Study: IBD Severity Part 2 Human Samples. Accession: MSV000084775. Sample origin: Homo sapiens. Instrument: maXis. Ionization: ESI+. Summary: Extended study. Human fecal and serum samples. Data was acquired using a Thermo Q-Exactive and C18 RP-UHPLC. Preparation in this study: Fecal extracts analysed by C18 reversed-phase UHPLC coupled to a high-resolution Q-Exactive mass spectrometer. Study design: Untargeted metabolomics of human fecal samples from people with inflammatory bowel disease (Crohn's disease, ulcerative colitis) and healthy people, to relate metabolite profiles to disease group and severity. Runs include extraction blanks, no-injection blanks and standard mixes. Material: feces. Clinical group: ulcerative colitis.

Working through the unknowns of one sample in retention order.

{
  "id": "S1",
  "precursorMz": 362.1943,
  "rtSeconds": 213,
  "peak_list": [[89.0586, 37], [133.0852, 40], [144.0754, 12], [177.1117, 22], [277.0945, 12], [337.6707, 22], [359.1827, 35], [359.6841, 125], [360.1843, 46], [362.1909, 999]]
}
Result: Small ions: 144.0754 C5H10N3O2+, 133.0852 C6H13O3+, 89.0586 C4H9O2+. Possible markers: 133.0852 (polyethylene glycol unit), 89.0586 (polyethylene glycol unit). No formula scored well. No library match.

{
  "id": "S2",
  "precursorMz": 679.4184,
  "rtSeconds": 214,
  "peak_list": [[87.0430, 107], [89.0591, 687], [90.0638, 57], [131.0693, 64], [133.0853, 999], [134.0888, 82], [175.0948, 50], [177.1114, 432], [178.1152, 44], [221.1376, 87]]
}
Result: Tentatively HO-PEG15-OH, OCCOCCOCCOCCOCCOCCOCCOCCOCCOCCOCCOCCOCCOCCOCCO (C30H62O16, [M+H]+). Likely class: Organooxygen compounds.
Chance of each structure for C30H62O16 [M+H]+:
- HO-PEG15-OH, OCCOCCOCCOCCOCCOCCOCCOCCOCCOCCOCCOCCOCCOCCOCCO (0.69)
- something else (0.31)
Peaks:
- 87.0430 C4H7O2+
- 89.0591 C4H9O2+
- 131.0693 C6H11O3+
- 133.0853 C6H13O3+
- 175.0948 C8H15O4+
- 177.1114 C8H17O4+
- 221.1376 C10H21O5+

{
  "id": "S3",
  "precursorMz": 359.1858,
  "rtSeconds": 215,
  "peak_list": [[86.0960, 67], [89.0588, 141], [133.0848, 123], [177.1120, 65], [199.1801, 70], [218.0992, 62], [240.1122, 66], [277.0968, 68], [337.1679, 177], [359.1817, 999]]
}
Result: Small ions: 89.0588 C4H9O2+, 86.0960 C5H12N+. Possible markers: 89.0588 (polyethylene glycol unit), 86.0960 (leucine or isoleucine immonium). No formula scored well. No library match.

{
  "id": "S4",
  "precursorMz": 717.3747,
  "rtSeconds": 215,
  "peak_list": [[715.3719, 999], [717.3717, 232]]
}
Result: Ion formula probably C30H62KO16+. This ion alone may not settle the call. Much of the strong signal is not assigned to this ion.

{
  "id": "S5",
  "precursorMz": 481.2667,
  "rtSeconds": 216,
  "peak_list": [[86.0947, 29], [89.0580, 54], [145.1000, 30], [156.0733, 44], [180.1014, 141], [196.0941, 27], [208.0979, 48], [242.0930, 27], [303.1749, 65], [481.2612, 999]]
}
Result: Small ions: 145.1000 C11H13+. No formula scored well. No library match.

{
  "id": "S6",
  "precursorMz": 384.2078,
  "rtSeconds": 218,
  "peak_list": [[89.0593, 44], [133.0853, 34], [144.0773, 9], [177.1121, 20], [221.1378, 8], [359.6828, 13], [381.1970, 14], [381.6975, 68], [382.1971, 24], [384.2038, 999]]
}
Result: Small ions: 133.0853 C6H13O3+, 89.0593 C4H9O2+. Possible markers: 133.0853 (polyethylene glycol unit), 89.0593 (polyethylene glycol unit). No formula scored well. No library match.

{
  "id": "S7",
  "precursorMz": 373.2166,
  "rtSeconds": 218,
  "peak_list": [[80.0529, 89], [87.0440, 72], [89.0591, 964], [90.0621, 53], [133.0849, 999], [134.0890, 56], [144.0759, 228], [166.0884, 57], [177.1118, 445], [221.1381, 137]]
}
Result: Probably not a sample metabolite as such: magnesium adduct ion, MgC17H35NO4S+.

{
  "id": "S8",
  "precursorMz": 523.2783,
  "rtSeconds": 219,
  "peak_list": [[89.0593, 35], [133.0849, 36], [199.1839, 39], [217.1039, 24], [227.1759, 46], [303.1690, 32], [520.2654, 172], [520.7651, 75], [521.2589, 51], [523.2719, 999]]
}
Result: Small ions: 133.0849 C6H13O3+, 89.0593 C4H9O2+. Possible markers: 133.0849 (polyethylene glycol unit), 89.0593 (polyethylene glycol unit). No formula scored well. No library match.

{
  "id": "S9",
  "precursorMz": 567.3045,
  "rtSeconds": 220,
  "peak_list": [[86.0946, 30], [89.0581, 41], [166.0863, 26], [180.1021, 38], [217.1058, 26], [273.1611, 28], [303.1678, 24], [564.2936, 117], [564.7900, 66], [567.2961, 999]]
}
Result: No formula scored well. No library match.

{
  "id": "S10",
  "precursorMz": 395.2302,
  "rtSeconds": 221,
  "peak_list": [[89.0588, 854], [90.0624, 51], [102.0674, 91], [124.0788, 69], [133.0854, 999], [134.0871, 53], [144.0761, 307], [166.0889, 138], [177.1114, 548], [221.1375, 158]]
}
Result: Probably not a sample metabolite as such: magnesium adduct ion, MgC18H33N3O5+.

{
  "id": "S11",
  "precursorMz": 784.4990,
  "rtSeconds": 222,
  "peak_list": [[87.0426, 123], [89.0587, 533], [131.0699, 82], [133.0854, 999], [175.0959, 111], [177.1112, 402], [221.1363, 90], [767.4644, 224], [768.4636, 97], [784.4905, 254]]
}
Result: [M+NH4]+ of C34H70O18, probably HO-PEG17-OH, OCCOCCOCCOCCOCCOCCOCCOCCOCCOCCOCCOCCOCCOCCOCCOCCOCCO. Likely class: Organooxygen compounds.
Chance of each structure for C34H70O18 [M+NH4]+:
- HO-PEG17-OH, OCCOCCOCCOCCOCCOCCOCCOCCOCCOCCOCCOCCOCCOCCOCCOCCOCCO (0.80)
- something else (0.20)
Peaks:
- 87.0426 C4H7O2+
- 89.0587 C4H9O2+ (*CCOCCO)
- 131.0699 C6H11O3+
- 133.0854 C6H13O3+ (*CCOCCOCCO)
- 175.0959 C8H15O4+
- 177.1112 C8H17O4+ (*CCOCCOCCOCCO)
- 221.1363 C10H21O5+ (*CCOCCOCCOCCOCCO)
- 784.4905 C34H74NO18+ (precursor)

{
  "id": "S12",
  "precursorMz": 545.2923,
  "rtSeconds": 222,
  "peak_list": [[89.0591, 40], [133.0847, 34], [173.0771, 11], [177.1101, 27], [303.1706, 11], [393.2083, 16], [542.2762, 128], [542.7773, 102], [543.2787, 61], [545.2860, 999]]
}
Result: Small ions: 89.0591 C4H9O2+. Possible markers: 89.0591 (polyethylene glycol unit). No formula scored well. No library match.

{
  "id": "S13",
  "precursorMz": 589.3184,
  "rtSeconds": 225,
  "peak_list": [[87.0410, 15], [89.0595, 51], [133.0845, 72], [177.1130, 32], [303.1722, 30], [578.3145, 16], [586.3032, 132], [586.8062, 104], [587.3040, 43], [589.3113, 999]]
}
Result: Small ions: 89.0595 C4H9O2+. Possible markers: 89.0595 (polyethylene glycol unit). No formula scored well. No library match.

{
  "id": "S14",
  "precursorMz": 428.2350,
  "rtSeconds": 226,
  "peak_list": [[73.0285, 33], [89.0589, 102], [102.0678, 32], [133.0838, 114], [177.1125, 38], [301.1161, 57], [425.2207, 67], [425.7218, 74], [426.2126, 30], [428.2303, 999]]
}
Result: Small ions: 89.0589 C4H9O2+, 73.0285 C3H5O2+. Possible markers: 89.0589 (polyethylene glycol unit). No formula scored well. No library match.

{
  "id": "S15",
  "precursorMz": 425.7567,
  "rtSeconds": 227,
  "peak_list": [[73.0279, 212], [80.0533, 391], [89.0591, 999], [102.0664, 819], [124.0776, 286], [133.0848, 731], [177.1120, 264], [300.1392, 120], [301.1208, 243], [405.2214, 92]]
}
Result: Small ions: 89.0591 C4H9O2+, 73.0279 C3H5O2+. Possible markers: 89.0591 (polyethylene glycol unit). No formula scored well. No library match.

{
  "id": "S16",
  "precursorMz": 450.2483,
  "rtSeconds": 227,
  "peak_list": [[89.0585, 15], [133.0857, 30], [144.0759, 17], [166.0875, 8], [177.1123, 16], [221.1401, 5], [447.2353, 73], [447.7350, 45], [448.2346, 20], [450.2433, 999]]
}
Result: Small ions: 133.0857 C6H13O3+, 89.0585 C4H9O2+. Possible markers: 133.0857 (polyethylene glycol unit), 89.0585 (polyethylene glycol unit). No formula scored well. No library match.

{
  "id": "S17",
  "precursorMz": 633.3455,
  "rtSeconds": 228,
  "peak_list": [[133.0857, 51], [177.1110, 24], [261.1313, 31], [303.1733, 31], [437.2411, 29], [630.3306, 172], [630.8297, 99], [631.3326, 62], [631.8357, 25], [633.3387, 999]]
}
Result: Small ions: 133.0857 C6H13O3+. Possible markers: 133.0857 (polyethylene glycol unit). No formula scored well. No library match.

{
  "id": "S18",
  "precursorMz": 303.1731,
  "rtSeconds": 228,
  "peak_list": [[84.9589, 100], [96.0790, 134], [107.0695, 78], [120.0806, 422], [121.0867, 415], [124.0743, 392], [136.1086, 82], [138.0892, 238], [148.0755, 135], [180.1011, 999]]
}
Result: Ion C17H23N2O3+, likely [M+H]+ of C17H22N2O3; structure open. This scan alone may not settle the call.
Peaks:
- 107.0695 C4H11O3+
- 120.0806 C8H10N+
- 124.0743 C7H10NO+
- 148.0755 C9H10NO+
- 180.1011 C10H14NO2+

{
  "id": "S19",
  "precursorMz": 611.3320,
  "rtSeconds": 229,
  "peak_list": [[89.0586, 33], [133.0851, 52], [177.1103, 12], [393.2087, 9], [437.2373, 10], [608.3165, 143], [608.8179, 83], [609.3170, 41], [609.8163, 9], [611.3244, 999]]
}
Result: Small ions: 133.0851 C6H13O3+, 89.0586 C4H9O2+. Possible markers: 133.0851 (polyethylene glycol unit), 89.0586 (polyethylene glycol unit). No formula scored well. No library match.

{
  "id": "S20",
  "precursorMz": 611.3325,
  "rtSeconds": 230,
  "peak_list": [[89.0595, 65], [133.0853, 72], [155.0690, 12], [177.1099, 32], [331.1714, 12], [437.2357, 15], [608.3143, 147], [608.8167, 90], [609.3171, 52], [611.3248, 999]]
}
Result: Small ions: 133.0853 C6H13O3+, 89.0595 C4H9O2+. Possible markers: 133.0853 (polyethylene glycol unit), 89.0595 (polyethylene glycol unit). No formula scored well. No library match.

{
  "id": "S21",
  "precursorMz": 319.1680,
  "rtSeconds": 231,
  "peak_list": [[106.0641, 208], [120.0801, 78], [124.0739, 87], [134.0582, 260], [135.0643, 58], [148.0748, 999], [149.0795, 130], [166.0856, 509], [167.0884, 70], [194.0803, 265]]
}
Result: Ion C17H23N2O4+, likely [M+H]+ of C17H22N2O4; structure open.
Peaks:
- 106.0641 C7H8N+
- 120.0801 C8H10N+
- 124.0739 C7H10NO+
- 134.0582 C8H8NO+
- 148.0748 C9H10NO+
- 166.0856 C9H12NO2+
- 194.0803 C10H12NO3+

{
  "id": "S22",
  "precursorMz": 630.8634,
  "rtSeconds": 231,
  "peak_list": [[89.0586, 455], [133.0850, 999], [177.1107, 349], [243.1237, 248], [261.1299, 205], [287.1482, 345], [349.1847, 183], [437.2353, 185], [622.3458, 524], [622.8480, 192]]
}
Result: Small ions: 133.0850 C6H13O3+, 89.0586 C4H9O2+. Possible markers: 133.0850 (polyethylene glycol unit), 89.0586 (polyethylene glycol unit). No formula scored well. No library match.

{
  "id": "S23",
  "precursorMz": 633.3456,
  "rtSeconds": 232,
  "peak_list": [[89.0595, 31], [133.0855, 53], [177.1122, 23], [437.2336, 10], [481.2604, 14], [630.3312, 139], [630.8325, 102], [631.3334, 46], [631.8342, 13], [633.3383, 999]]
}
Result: Small ions: 133.0855 C6H13O3+, 89.0595 C4H9O2+. Possible markers: 133.0855 (polyethylene glycol unit), 89.0595 (polyethylene glycol unit). No formula scored well. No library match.

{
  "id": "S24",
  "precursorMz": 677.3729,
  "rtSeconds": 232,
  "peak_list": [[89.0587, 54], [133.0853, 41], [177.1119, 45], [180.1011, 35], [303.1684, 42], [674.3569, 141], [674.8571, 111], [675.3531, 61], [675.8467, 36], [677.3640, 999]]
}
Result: Small ions: 133.0853 C6H13O3+, 89.0587 C4H9O2+. Possible markers: 133.0853 (polyethylene glycol unit), 89.0587 (polyethylene glycol unit). No formula scored well. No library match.

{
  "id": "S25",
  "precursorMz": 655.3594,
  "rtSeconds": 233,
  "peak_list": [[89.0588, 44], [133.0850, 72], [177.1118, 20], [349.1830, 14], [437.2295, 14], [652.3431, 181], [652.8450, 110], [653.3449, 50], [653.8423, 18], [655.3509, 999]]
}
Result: Small ions: 133.0850 C6H13O3+, 89.0588 C4H9O2+. Possible markers: 133.0850 (polyethylene glycol unit), 89.0588 (polyethylene glycol unit). No formula scored well. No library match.

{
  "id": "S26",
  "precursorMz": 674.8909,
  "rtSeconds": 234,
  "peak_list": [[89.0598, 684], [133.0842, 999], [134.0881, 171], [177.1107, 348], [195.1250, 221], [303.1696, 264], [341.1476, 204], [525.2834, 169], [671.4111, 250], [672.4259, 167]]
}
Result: Small ions: 89.0598 C4H9O2+. Possible markers: 89.0598 (polyethylene glycol unit). No formula scored well. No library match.

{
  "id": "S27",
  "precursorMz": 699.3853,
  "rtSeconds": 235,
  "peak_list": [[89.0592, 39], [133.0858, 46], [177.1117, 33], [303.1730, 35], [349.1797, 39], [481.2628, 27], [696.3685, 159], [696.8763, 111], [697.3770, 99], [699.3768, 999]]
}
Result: Small ions: 133.0858 C6H13O3+, 89.0592 C4H9O2+. Possible markers: 133.0858 (polyethylene glycol unit), 89.0592 (polyethylene glycol unit). No formula scored well. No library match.

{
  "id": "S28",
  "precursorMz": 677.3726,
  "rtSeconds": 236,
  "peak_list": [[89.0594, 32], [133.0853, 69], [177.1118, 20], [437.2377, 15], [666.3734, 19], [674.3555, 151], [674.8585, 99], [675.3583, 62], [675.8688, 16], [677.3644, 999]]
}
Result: Small ions: 133.0853 C6H13O3+, 89.0594 C4H9O2+. Possible markers: 133.0853 (polyethylene glycol unit), 89.0594 (polyethylene glycol unit). No formula scored well. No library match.

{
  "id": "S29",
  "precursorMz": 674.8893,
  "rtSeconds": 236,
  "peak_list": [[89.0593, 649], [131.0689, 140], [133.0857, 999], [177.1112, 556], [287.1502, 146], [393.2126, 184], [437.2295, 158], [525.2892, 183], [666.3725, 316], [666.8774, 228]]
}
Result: Small ions: 133.0857 C6H13O3+, 89.0593 C4H9O2+. Possible markers: 133.0857 (polyethylene glycol unit), 89.0593 (polyethylene glycol unit). No formula scored well. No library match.

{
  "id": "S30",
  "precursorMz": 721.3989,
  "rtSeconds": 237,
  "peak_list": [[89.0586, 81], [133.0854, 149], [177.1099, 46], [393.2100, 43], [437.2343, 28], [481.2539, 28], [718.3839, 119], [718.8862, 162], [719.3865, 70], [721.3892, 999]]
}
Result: Small ions: 133.0854 C6H13O3+, 89.0586 C4H9O2+. Possible markers: 133.0854 (polyethylene glycol unit), 89.0586 (polyethylene glycol unit). No formula scored well. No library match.

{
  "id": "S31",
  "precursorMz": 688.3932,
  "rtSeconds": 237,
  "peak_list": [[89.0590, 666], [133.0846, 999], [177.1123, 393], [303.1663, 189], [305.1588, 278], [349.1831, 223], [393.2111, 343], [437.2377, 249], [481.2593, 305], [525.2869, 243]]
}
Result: Small ions: 89.0590 C4H9O2+. Possible markers: 89.0590 (polyethylene glycol unit). No formula scored well. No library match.

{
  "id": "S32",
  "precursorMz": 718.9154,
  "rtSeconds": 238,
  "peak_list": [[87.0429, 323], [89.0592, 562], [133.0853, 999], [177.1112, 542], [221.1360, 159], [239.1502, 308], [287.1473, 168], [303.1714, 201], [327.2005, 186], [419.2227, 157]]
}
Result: Small ions: 133.0853 C6H13O3+, 89.0592 C4H9O2+, 87.0429 C4H7O2+. Possible markers: 133.0853 (polyethylene glycol unit), 89.0592 (polyethylene glycol unit). No formula scored well. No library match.

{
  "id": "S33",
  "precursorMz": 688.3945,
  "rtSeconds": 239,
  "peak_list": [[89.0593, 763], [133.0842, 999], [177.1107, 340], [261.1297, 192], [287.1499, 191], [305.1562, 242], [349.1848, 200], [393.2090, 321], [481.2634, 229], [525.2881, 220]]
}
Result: Small ions: 89.0593 C4H9O2+. Possible markers: 89.0593 (polyethylene glycol unit). No formula scored well. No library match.

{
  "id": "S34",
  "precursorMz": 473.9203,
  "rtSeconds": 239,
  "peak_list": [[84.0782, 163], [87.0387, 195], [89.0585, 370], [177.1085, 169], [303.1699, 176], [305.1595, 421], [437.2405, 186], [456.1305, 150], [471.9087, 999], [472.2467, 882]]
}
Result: Small ions: 89.0585 C4H9O2+. Possible markers: 89.0585 (polyethylene glycol unit). No formula scored well. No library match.
